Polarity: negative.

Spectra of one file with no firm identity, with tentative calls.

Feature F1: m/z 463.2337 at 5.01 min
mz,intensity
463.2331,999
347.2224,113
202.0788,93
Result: Ion formula probably C25H35O8-. Estimated probability 0.80.
Peaks: 463.2331 precursor; 347.2224 C21H31O4- loss of C4H4O4

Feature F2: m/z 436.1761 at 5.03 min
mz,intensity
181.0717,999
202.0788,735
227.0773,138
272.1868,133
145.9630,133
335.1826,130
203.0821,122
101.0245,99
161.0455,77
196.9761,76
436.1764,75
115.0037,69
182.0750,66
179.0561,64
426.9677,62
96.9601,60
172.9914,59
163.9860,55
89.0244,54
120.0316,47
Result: Ion C25H26NO6-, likely [M-H]- of C25H27NO6; structure open. This scan alone may not settle the call. Estimated probability 0.90.
Peaks: 436.1764 precursor; 181.0717 C6H13O6-; 179.0561 C6H11O6-; 161.0455 C6H9O5-; 115.0037 C4H3O4-; 101.0245 C4H5O3-; 89.0244 C3H5O3-

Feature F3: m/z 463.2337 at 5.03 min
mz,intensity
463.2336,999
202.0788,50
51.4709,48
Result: Ion formula probably C25H35O8-. This scan alone may not settle the call. Estimated probability 0.77.
